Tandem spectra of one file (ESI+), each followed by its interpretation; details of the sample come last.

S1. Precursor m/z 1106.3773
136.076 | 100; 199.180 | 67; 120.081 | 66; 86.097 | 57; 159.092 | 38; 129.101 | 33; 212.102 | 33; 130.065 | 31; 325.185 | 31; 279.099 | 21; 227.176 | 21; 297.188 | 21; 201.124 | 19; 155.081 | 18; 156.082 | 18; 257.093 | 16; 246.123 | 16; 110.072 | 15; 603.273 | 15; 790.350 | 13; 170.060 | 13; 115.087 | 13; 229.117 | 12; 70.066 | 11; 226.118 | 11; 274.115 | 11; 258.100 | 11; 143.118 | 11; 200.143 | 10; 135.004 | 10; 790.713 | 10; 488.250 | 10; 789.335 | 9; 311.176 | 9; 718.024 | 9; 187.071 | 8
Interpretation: Low-mass fragments fit 159.092 C10H11N2+, 156.082 C11H10N+, 130.065 C9H8N+, 120.081 C8H10N+, 115.087 C5H11N2O+, 86.097 C5H12N+, 70.066 C4H8N+. RT 5.2 min.

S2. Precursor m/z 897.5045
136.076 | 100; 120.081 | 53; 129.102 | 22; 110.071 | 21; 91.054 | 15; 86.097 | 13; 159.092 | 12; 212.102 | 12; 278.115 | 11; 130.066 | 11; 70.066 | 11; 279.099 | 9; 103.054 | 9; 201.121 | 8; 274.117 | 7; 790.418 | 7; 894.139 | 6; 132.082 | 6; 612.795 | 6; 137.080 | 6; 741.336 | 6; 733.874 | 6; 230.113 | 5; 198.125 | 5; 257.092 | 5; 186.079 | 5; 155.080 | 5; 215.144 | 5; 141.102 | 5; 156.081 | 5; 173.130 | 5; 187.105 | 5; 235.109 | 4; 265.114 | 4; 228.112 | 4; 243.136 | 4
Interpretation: Low-mass fragments fit 159.092 C10H11N2+, 132.082 C9H10N+, 130.066 C9H8N+, 120.081 C8H10N+, 110.071 C5H8N3+, 103.054 C8H7+, 91.054 C7H7+, 86.097 C5H12N+. RT 5.2 min.

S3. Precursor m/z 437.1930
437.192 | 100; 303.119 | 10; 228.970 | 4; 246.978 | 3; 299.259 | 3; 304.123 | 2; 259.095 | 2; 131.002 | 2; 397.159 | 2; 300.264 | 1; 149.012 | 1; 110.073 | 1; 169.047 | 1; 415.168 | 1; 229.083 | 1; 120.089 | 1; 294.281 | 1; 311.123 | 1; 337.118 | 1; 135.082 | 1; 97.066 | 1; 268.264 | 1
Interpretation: Tentative composition C24H30NaO6+. May be an in-source fragment. RT 6.1 min.

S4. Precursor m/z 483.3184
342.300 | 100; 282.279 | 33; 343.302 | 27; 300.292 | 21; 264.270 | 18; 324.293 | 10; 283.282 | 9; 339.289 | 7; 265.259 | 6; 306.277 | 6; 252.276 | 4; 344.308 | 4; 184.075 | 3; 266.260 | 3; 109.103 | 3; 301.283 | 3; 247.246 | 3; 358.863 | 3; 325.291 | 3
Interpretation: Probably PE-Cer 20:0;O3, C22H47N2O7P, as [M+H]+. Estimated probability 0.78. RT 5.8 min.
Peaks: m/z 342.300 C20H40NO3+ | m/z 339.289 C21H39O3+ | m/z 300.292 C18H38NO2+ | m/z 282.279 C18H36NO+ | m/z 264.270 C18H34N+

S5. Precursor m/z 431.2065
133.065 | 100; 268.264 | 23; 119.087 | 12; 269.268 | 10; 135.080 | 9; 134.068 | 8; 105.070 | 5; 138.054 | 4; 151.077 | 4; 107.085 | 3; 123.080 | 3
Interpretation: C24H31O7+; most likely C24H30O7 as [M+H]+. No structure assigned. This scan alone may not settle the call. Estimated probability 0.86. RT 5.8 min.
Peaks: m/z 133.065 C9H9O+ | m/z 105.070 C8H9+

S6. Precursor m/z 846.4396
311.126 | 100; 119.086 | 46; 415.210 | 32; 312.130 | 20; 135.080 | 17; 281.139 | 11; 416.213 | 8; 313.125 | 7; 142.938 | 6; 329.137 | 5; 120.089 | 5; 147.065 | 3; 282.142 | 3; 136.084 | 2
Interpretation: Tentative composition C48H64NO12+. This ion alone may not settle the call. RT 5.9 min.

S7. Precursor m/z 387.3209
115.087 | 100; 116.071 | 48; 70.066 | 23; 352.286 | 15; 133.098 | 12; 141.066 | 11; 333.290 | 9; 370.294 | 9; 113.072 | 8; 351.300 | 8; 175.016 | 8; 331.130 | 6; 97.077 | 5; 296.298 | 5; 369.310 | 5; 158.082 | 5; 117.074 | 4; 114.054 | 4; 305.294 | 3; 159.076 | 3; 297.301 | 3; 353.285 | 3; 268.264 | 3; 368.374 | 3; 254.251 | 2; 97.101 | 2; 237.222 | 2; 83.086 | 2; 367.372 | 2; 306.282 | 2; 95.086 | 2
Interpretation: [M+H]+ of C21H42N2O4; a weak lead is 3-hydroxyhexadecanoyl ornithine, CCCCCCCCCCCCCC(O)CC(=O)NC(CCCN)C(=O)O or something close to it. Estimated probability 0.59. RT 5.8 min.
Chance of each structure for C21H42N2O4 [M+H]+: 3-hydroxyhexadecanoyl ornithine, CCCCCCCCCCCCCC(O)CC(=O)NC(CCCN)C(=O)O 59% | something else 41%
Peaks: m/z 352.286 C21H38NO3+ loss of H2O + NH3 | m/z 351.300 C21H39N2O2+ loss of 2 H2O | m/z 333.290 C21H37N2O+ loss of 3 H2O | m/z 158.082 C7H12NO3+ | m/z 141.066 C6H9N2O2+ | m/z 133.098 C5H13N2O2+ | m/z 116.071 C5H10NO2+ | m/z 115.087 C5H11N2O+ | m/z 113.072 C5H9N2O+ | m/z 97.077 C5H9N2+

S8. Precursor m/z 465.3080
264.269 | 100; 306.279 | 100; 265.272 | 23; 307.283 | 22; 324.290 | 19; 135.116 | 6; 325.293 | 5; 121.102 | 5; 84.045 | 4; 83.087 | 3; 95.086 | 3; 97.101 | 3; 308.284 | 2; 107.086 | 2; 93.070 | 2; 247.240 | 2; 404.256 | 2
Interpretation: Probably PE-Cer 20:1;O2, C22H45N2O6P, as [M+H]+. Estimated probability 0.86. RT 6.0 min.
Peaks: m/z 324.290 C20H38NO2+ | m/z 306.279 C20H36NO+ | m/z 264.269 C18H34N+ | m/z 135.116 C10H15+ | m/z 121.102 C9H13+ | m/z 84.045 C4H6NO+

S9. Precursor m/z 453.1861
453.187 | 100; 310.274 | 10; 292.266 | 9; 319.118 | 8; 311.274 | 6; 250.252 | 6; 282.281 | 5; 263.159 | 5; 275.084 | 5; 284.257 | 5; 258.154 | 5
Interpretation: Tentative composition C24H30NaO7+. This scan alone may not settle the call. RT 5.8 min.

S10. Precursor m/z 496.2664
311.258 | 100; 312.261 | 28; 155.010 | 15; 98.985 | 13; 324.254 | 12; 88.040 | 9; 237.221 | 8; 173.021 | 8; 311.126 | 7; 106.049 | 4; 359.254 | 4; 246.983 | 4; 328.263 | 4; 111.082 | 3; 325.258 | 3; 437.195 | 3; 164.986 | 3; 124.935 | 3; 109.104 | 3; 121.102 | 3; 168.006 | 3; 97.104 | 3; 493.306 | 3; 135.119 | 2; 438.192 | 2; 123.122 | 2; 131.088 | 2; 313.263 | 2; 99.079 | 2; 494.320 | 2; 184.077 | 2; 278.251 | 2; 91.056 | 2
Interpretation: Tentatively the lipid LPS 16:1 (C22H42NO9P, [M+H]+). Estimated probability 0.64. RT 6.1 min.
Peaks: m/z 324.254 C19H34NO3+ | m/z 311.258 C19H35O3+ | m/z 311.126 C12H24O7P+ | m/z 237.221 C16H29O+ | m/z 173.021 C3H10O6P+ | m/z 155.010 C3H8O5P+ | m/z 98.985 H4O4P+ | m/z 88.040 C3H6NO2+

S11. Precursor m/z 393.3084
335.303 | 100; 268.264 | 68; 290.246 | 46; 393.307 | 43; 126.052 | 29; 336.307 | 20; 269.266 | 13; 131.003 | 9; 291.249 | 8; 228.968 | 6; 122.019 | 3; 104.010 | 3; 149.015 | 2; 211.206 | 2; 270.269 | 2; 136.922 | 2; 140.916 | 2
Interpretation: [M+Na]+ of C21H42N2O3; probably Myristamidopropyl betaine, CCCCCCCCCCCCCC(=O)NCCC[N+](C)(C)CC(=O)[O-] or a near isomer. Likely class: Carboxylic acids and derivatives. Estimated probability 0.71. RT 6.0 min.
Chance of each structure for C21H42N2O3 [M+Na]+: Myristamidopropyl betaine, CCCCCCCCCCCCCC(=O)NCCC[N+](C)(C)CC(=O)[O-] 71% | something else 29%
Peaks: m/z 393.307 C21H42N2NaO3+ precursor | m/z 335.303 C19H40N2NaO+ loss of C2H2O2 | m/z 290.246 C17H33NNaO+ | m/z 268.264 C17H34NO+ | m/z 126.052 C4H9NNaO2+

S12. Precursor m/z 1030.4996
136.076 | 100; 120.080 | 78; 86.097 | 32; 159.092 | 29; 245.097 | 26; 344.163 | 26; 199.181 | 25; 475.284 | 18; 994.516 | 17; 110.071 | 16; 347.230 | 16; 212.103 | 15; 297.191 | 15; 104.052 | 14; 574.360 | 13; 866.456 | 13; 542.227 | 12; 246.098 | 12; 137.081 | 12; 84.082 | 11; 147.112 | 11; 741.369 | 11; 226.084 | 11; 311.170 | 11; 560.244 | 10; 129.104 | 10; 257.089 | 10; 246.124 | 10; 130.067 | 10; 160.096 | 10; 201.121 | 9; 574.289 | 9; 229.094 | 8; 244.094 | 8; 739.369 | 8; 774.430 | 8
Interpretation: Low-mass fragments fit 159.092 C10H11N2+, 136.076 C8H10NO+, 120.080 C8H10N+, 110.071 C5H8N3+, 86.097 C5H12N+. RT 5.2 min.

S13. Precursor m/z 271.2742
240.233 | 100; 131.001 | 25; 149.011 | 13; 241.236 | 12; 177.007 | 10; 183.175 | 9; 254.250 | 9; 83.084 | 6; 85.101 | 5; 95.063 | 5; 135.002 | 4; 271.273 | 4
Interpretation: [M+H]+ of C16H34N2O; a weak lead is N-[3-(methylamino)propyl]dodecanamide, CCCCCCCCCCCC(=O)NCCCNC or something close to it. This scan alone may not settle the call. Estimated probability 0.61. RT 5.3 min.
Chance of each structure for C16H34N2O [M+H]+: N-[3-(methylamino)propyl]dodecanamide, CCCCCCCCCCCC(=O)NCCCNC 61% | something else 39%
Peaks: m/z 271.273 C16H35N2O+ precursor | m/z 254.250 C16H32NO+ loss of NH3 | m/z 240.233 C15H30NO+ loss of CH5N | m/z 183.175 C12H23O+ loss of C4H12N2 | m/z 85.101 C6H13+

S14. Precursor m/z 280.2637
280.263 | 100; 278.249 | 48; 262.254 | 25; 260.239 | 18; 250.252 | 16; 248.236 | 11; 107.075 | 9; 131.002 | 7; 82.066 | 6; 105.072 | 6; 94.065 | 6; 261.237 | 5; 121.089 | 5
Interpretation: The ion is C18H34NO+. RT 5.6 min.

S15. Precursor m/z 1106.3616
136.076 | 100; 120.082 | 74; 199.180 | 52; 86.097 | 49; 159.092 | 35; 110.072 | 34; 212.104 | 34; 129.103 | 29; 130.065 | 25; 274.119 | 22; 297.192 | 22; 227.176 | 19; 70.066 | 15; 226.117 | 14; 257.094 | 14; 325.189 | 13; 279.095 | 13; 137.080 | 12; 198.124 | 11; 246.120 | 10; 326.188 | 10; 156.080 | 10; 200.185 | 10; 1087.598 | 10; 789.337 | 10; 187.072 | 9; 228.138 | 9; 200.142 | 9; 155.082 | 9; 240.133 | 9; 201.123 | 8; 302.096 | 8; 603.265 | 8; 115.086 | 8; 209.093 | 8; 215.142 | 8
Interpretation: Low-mass fragments fit 159.092 C10H11N2+, 156.080 C11H10N+, 130.065 C9H8N+, 129.103 C6H13N2O+, 120.082 C8H10N+, 115.086 C5H11N2O+, 86.097 C5H12N+, 70.066 C4H8N+. RT 5.2 min.

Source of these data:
Source: Homo sapiens
Instrument: maXis
Sample: material: saliva; time: time point 1; treatment: before tooth brushing; extract: methanol
Project: SEED - Saliva Metabolomics
Tags: SEED, Saliva
